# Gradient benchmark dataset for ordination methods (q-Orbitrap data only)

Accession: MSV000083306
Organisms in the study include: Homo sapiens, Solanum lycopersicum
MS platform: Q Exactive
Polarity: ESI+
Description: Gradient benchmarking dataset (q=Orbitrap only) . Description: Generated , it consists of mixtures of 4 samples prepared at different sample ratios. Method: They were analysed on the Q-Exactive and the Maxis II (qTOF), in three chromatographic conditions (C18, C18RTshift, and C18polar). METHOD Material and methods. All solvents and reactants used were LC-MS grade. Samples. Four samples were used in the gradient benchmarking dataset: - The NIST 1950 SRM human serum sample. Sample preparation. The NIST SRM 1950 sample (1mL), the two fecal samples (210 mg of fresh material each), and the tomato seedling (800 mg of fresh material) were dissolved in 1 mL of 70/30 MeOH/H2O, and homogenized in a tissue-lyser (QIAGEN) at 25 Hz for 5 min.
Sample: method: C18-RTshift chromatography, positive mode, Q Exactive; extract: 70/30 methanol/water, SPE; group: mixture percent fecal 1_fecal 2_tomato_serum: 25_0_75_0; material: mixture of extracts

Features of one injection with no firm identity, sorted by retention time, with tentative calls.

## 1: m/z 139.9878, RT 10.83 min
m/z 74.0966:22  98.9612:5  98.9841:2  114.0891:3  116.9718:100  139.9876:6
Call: Reads as inorganic or metal-containing ion.

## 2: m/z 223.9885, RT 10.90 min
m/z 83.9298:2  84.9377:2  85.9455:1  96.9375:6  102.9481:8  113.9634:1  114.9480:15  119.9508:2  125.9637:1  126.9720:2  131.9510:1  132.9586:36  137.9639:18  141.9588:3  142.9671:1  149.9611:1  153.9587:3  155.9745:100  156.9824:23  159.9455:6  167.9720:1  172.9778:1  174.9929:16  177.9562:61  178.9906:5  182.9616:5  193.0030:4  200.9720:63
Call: Reads as inorganic or metal-containing ion.

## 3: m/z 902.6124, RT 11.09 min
m/z 79.0544:5 [C6H7+]  93.0702:7 [C7H9+]  95.0854:8 [C7H11+]  105.0696:5 [C8H9+]  107.0855:9 [C8H11+]  108.0447:4  109.1015:4  119.0854:8 [C9H11+]  121.1006:8  135.1167:7  147.1166:5  149.1320:7 [C11H17+]  154.0496:6 [C7H8NO3+]  159.1171:8 [C12H15+]  175.1475:5 [C13H19+]  177.1275:7 [C12H17O+]  185.1314:4 [C14H17+]  201.1641:6 [C15H21+]  218.0809:7 [C12H12NO3+]  229.1585:7 [C16H21O+]  229.1954:4 [C17H25+]  236.0915:15 [C12H14NO4+]  295.2393:5  321.2573:6 [C24H33+]  339.2672:22 [C24H35O+]  357.2798:5  374.7626:6  492.3098:100 [C31H42NO4+]
Call: Tentative composition C55H84NO9+.

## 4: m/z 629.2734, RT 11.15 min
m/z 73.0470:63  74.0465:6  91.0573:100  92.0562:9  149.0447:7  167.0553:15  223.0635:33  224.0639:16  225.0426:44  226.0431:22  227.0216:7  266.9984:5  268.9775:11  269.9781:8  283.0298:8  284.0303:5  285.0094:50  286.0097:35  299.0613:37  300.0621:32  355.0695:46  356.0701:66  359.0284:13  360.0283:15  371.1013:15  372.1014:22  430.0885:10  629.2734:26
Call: Reads as siloxane background ion.

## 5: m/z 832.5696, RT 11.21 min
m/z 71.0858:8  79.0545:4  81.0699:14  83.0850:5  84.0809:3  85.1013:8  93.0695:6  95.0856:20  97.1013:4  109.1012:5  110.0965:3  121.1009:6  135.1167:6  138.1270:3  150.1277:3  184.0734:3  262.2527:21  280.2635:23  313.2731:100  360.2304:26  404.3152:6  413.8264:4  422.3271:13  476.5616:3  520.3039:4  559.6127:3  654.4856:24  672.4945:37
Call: Small ions: 109.1012 C8H13+, 95.0856 C7H11+, 93.0695 C7H9+, 85.1013 C6H13+, 83.0850 C6H11+, 81.0699 C6H9+, 71.0858 C5H11+.

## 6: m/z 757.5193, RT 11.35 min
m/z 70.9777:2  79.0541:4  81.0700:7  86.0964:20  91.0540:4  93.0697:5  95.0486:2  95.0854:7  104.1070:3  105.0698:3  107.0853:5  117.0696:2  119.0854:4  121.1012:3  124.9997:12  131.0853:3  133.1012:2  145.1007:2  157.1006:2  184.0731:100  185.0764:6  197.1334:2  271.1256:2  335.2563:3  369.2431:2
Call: Small ions: 107.0853 C8H11+, 95.0854 C7H11+, 86.0964 C5H12N+, 81.0700 C6H9+.

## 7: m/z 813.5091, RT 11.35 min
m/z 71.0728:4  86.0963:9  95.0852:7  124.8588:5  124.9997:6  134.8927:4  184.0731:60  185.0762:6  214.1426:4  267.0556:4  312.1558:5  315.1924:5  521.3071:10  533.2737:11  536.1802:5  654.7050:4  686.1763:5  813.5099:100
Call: Small ions: 95.0852 C7H11+, 86.0963 C5H12N+.

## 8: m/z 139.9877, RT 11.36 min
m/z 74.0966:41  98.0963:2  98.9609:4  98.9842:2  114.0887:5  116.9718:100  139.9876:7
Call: Reads as inorganic or metal-containing ion. A better scan would help confirm this.

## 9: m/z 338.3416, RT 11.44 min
m/z 71.0859:26 [C5H11+]  72.0810:10 [C4H10N+]  79.0544:12 [C6H7+]  81.0701:42 [C6H9+]  83.0856:71 [C6H11+]  85.1012:19 [C6H13+]  86.0600:16 [C4H8NO+]  93.0698:19 [C7H9+]  95.0855:55 [C7H11+]  97.0647:15 [C6H9O+]  97.1012:66 [C7H13+]  100.0759:21 [C5H10NO+]  107.0855:19 [C8H11+]  109.1012:27 [C8H13+]  111.0803:18 [C7H11O+]  111.1168:23 [C8H15+]  114.0914:18 [C6H12NO+]  121.1011:25  123.1166:10  125.0961:8 [C8H13O+]  125.1323:8 [C9H17+]  128.1068:16 [C7H14NO+]  135.1166:28  139.1120:8 [C9H15O+ (C13H29N lost)]  149.1324:15 [C11H17+ (C11H27NO lost)]  303.3042:29 [C22H39+ (H2O + NH3 lost)]  321.3155:35 [C22H41O+ (NH3 lost)]  338.3413:100 [C22H44NO+ precursor]
Call: C22H44NO+; most likely C22H43NO as [M+H]+. No structure assigned. Likely class: Fatty Acyls.

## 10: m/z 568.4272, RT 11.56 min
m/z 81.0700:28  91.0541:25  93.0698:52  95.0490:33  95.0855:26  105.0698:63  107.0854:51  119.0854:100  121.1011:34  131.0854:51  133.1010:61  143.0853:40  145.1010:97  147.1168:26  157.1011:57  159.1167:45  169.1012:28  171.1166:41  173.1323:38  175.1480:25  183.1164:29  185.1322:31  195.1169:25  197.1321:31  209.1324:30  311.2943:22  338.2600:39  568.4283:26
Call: Formula candidates: C36H59NO2P+ (100% of fragment height). Small ions: 173.1323 C13H17+, 171.1166 C13H15+, 169.1012 C13H13+, 159.1167 C12H15+, 157.1011 C12H13+, 145.1010 C11H13+, 143.0853 C11H11+, 131.0854 C10H11+, 119.0854 C9H11+, 107.0854 C8H11+, 105.0698 C8H9+, 95.0855 C7H11+, 95.0490 C6H7O+, 93.0698 C7H9+, 91.0541 C7H7+, 81.0700 C6H9+. Commonly read as 91.0541 (benzyl or tropylium), though other structures fit.

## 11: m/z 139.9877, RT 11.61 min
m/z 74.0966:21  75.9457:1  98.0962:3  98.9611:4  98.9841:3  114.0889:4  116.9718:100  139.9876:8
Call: Reads as inorganic or metal-containing ion. A better scan would help confirm this.

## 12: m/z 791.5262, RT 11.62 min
m/z 71.0859:2 [C5H11+]  73.0286:2 [C3H5O2+]  81.0337:2 [C5H5O+]  81.0700:2 [C6H9+]  83.0853:1 [C6H11+]  85.0285:4 [C4H5O2+]  91.0388:3 [C3H7O3+]  91.0542:2 [C7H7+]  93.0699:1 [C7H9+]  95.0854:3 [C7H11+]  97.0282:2 [C5H5O2+]  101.0232:1 [C4H5O3+]  109.0285:1 [C6H5O2+]  109.1012:2 [C8H13+]  121.1010:2  123.1167:1  127.0389:3 [C6H7O3+]  243.0842:1 [C9H16NaO6+]  313.2737:3 [C19H37O3+]  380.8695:1  497.3073:15 [C25H46NaO8+]  535.2874:11 [C27H44NaO9+]  592.5851:1  791.5275:100 [C43H76NaO11+ precursor]
Call: Tentative composition C43H76NaO11+.

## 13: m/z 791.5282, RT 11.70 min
m/z 73.0287:4 [C3H5O2+]  79.0544:9 [C6H7+]  81.0700:11 [C6H9+]  85.0283:4 [C4H5O2+]  91.0390:3 [C3H7O3+]  91.0542:6 [C7H7+]  93.0700:7 [C7H9+]  95.0853:10 [C7H11+]  97.0286:4 [C5H5O2+]  105.0697:3 [C8H9+]  107.0854:3 [C8H11+]  109.1011:7 [C8H13+]  119.0855:5 [C9H11+]  121.1011:5  131.0854:3 [C10H11+]  133.1009:7  135.1168:5  147.1167:3  159.1170:3 [C12H15+]  215.1796:4 [C16H23+]  243.0846:3  307.2265:7 [C19H31O3+]  308.2299:4  335.2587:9 [C21H35O3+]  336.2617:5  497.3078:13  535.2863:17  791.5273:100 [C45H75O11+ precursor]
Call: Tentative composition C45H75O11+. A better scan would help confirm this.
Candidates for C45H74O11 [M+H]+, with the chance of each: 0.20 oligomycin A, CCC1C=CC=CCC(C)C(O)C(C)(O)C(=O)C(C)C(O)C(C)C(=O)C(C)C(O)C(C)C=CC(=O)OC2C(C)C(CC1)OC1(CCC(C)C(CC(C)O)O1)C2C; 0.03 CCC1C=CC=CCC(C)C(O)C(C)(O)C(=O)C(C)C(O)C(C)C(=O)C(C)C(O)C(C)C=CC(=O)OC2C(C)C(CC1)OC1(CCCC(CC(C)O)O1)C2CC; 0.03 21-hydroxy oligomycin C, CCC1C=CC=CCC(C)C(O)C(C)C(=O)C(C)C(O)C(C)C(=O)C(C)C(O)C(C)C=CC(=O)OC2C(C)C(CC1O)OC1(CCC(C)C(CC(C)O)O1)C2C; 0.74 none of these

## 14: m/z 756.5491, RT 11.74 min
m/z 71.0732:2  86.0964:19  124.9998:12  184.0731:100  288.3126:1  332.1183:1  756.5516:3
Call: Formula candidates: C37H79N3O10P+ (95% of fragment height). Small ions: 86.0964 C5H12N+.

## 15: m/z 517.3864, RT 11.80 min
m/z 81.0702:10 [C6H9+]  83.0855:6 [C6H11+]  93.0699:7 [C7H9+]  95.0853:8 [C7H11+]  97.0647:5 [C6H9O+]  107.0851:7 [C8H11+]  265.1768:76 [C14H26NaO3+]  275.1972:13 [C16H28NaO2+]  517.3888:100 [C30H54NaO5+ precursor]
Call: C30H54NaO5+; most likely C30H54O5 as [M+Na]+. No structure assigned.

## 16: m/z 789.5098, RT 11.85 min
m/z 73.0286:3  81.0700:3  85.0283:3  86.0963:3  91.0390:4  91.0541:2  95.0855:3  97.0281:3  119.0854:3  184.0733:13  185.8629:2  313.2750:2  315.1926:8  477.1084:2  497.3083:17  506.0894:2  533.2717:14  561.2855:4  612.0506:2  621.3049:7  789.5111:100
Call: Small ions: 119.0854 C9H11+, 97.0281 C5H5O2+, 95.0855 C7H11+, 91.0541 C7H7+, 91.0390 C3H7O3+, 86.0963 C5H12N+, 85.0283 C4H5O2+, 81.0700 C6H9+, 73.0286 C3H5O2+.

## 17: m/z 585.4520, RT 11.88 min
m/z 79.0543:22 [C6H7+]  81.0700:52 [C6H9+]  83.0856:12 [C6H11+]  91.0542:17 [C7H7+]  93.0698:41 [C7H9+]  95.0854:47 [C7H11+]  97.1012:12 [C7H13+]  105.0699:27 [C8H9+]  107.0856:25 [C8H11+]  109.1009:27 [C8H13+]  117.0700:10 [C9H9+]  119.0856:28 [C9H11+]  121.1013:25  123.1166:17  131.0853:21 [C10H11+]  133.1012:25  135.1165:22  145.1008:23 [C11H13+]  147.1168:28  149.1322:11 [C11H17+]  157.1010:12 [C12H13+]  159.1167:20 [C12H15+]  161.1330:12 [C12H17+]  171.1165:13 [C13H15+]  173.1323:14 [C13H17+]  493.4026:12 [C34H53O2+ (C3H8O3 lost)]  567.4387:12 [C37H59O4+ (H2O lost)]  585.4517:100 [C37H61O5+ precursor]
Call: Tentative composition C37H61O5+.

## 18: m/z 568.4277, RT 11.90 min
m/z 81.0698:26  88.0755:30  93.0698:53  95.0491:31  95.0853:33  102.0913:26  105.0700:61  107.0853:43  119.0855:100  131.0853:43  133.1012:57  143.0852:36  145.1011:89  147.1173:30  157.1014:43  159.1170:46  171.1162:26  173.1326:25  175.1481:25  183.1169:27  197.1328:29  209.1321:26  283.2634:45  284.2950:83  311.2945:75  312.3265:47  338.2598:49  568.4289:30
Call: Formula candidates: C36H59NO2P+ (100% of fragment height). Small ions: 173.1326 C13H17+, 171.1162 C13H15+, 159.1170 C12H15+, 157.1014 C12H13+, 145.1011 C11H13+, 143.0852 C11H11+, 131.0853 C10H11+, 119.0855 C9H11+, 107.0853 C8H11+, 105.0700 C8H9+, 102.0913 C5H12NO+, 95.0853 C7H11+, 95.0491 C6H7O+, 93.0698 C7H9+, 88.0755 C4H10NO+, 81.0698 C6H9+.

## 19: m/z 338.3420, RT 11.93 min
m/z 71.0858:25 [C5H11+]  79.0544:8 [C6H7+]  81.0700:32 [C6H9+]  83.0856:63 [C6H11+]  85.1012:14 [C6H13+]  86.0601:8 [C4H8NO+]  93.0699:17 [C7H9+]  95.0854:32 [C7H11+]  97.0648:14 [C6H9O+]  97.1011:55 [C7H13+]  100.0756:19 [C5H10NO+]  107.0854:15 [C8H11+]  109.1011:24 [C8H13+]  111.0803:15 [C7H11O+]  111.1167:19 [C8H15+]  114.0913:18 [C6H12NO+]  121.1011:25  123.1168:11  125.0960:10 [C8H13O+]  125.1322:10 [C9H17+]  128.1069:11 [C7H14NO+]  135.1167:26  139.1115:8 [C9H15O+ (C13H29N lost)]  149.1323:16 [C11H17+ (C11H27NO lost)]  163.1480:9 [C12H19+ (C10H25NO lost)]  303.3043:30 [C22H39+ (H2O + NH3 lost)]  321.3148:36 [C22H41O+ (NH3 lost)]  338.3415:100 [C22H44NO+ precursor]
Call: C22H44NO+; most likely C22H43NO as [M+H]+. No structure assigned. Likely class: Fatty Acyls.
